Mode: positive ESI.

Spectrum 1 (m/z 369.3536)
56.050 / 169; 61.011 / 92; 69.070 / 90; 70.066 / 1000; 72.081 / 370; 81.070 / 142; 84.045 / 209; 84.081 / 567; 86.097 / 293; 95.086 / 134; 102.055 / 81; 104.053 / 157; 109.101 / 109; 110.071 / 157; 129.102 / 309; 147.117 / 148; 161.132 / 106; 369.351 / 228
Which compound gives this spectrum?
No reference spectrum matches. Formula: undetermined. Small ions: 161.132 C12H17+, 147.117 C11H15+, 110.071 C5H8N3+, 109.101 C8H13+, 102.055 C4H8NO2+, 95.086 C7H11+, 86.097 C5H12N+, 84.081 C5H10N+, 84.045 C4H6NO+, 81.070 C6H9+, 72.081 C4H10N+, 70.066 C4H8N+, 69.070 C5H9+, 56.050 C3H6N+. Possible markers: 110.071 (histidine immonium), 86.097 (leucine or isoleucine immonium), 84.081 (lysine or pipecolate immonium). tR 2.1 min.

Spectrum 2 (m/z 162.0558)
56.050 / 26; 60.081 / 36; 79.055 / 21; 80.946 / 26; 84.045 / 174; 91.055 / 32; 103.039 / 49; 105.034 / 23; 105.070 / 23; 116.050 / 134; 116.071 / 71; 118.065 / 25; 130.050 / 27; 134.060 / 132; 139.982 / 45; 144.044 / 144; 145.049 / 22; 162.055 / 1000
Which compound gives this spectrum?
Ion formula probably C9H8NO2+. Confidence 0.83. tR 2.1 min.
Fragment ions: 162.055 precursor | 144.044 C9H6NO+ (loss of H2O) | 134.060 C8H8NO+ (loss of CO) | 118.065 C8H8N+ (loss of CO2) | 116.050 C8H6N+ (loss of CH2O2) | 105.034 C7H5O+ (loss of C2H3NO) | 91.055 C7H7+ (loss of C2HNO2) | 79.055 C6H7+ (loss of C3HNO2)

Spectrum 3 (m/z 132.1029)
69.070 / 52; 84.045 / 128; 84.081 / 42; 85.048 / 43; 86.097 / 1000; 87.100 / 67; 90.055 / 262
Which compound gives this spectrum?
[M+H]+ of C6H13NO2; a weak lead is Leucine, CC(C)CC(N)C(=O)O or something close to it. Confidence 0.65. tR 2.2 min.
Fragment ions: 90.055 C3H8NO2+ (loss of C3H6) | 86.097 C5H12N+ (loss of CH2O2) | 84.081 C5H10N+ (loss of CH4O2) | 84.045 C4H6NO+ (loss of C2H8O) | 69.070 C5H9+ (loss of CH5NO2)
Chance of each structure for C6H13NO2 [M+H]+: 0.65 Leucine, CC(C)CC(N)C(=O)O | 0.05 Isoleucine, CCC(C)C(N)C(=O)O | 0.30 something else

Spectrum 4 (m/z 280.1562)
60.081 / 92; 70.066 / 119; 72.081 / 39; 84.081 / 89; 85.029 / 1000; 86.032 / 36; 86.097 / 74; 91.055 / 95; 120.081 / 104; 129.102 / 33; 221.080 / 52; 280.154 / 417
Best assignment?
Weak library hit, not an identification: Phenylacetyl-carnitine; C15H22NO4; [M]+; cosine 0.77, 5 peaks. Formula: undetermined. Small ions: 120.081 C8H10N+, 91.055 C7H7+, 86.097 C5H12N+, 85.029 C4H5O2+, 84.081 C5H10N+, 70.066 C4H8N+, 60.081 C3H10N+. Possible markers: 85.029 (the acylcarnitine marker). tR 2.2 min.

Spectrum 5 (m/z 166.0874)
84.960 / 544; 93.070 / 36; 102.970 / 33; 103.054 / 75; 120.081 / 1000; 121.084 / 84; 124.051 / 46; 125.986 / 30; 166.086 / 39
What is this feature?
[M+H]+ of C9H11NO2; best candidate, uncertain: Phenylalanine, NC(Cc1ccccc1)C(=O)O. Confidence 0.56. tR 2.3 min.
Fragment ions: 166.086 precursor | 120.081 C8H10N+ (loss of CH2O2) | 103.054 C8H7+ (loss of CH5NO2)
Chance of each structure for C9H11NO2 [M+H]+: 0.56 Phenylalanine, NC(Cc1ccccc1)C(=O)O | 0.44 something else

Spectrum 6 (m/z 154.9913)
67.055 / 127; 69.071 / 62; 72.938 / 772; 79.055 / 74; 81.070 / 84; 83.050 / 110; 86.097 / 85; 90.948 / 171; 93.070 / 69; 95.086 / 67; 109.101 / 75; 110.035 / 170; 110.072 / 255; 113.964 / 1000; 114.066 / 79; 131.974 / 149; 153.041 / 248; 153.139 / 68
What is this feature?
Reads as iron adduct ion (FeC4H7N2O+). Confidence 0.94. tR 2.3 min.

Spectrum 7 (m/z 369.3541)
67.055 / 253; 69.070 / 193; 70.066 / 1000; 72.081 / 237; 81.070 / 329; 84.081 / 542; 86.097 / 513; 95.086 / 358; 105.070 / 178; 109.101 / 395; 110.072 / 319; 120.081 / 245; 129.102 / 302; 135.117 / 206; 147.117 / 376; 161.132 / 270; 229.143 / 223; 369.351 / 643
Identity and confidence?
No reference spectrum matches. Formula: undetermined. Small ions: 161.132 C12H17+, 147.117 C11H15+, 135.117 C10H15+, 120.081 C8H10N+, 110.072 C5H8N3+, 109.101 C8H13+, 105.070 C8H9+, 95.086 C7H11+, 86.097 C5H12N+, 84.081 C5H10N+, 81.070 C6H9+, 72.081 C4H10N+, 70.066 C4H8N+, 69.070 C5H9+, 67.055 C5H7+. Possible markers: 120.081 (phenylalanine immonium), 110.072 (histidine immonium), 86.097 (leucine or isoleucine immonium). tR 2.3 min.

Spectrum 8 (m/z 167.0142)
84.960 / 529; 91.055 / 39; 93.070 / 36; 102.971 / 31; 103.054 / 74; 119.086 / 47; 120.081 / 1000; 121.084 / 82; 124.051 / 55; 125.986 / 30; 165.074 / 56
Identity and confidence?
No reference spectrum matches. Formula: undetermined. tR 2.3 min.

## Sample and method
Organism: Mus musculus
Mass spectrometer: Q Exactive Plus
Preparation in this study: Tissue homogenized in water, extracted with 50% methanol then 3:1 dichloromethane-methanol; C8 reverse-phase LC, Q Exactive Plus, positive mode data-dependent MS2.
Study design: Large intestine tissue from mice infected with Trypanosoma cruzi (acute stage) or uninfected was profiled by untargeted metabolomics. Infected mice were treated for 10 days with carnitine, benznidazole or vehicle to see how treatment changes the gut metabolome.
Health: acute Chagas disease (T. cruzi infected)
Intestine segment position: A
Time: 10 days of treatment
Treatment: vehicle
Material: large intestine tissue
Study: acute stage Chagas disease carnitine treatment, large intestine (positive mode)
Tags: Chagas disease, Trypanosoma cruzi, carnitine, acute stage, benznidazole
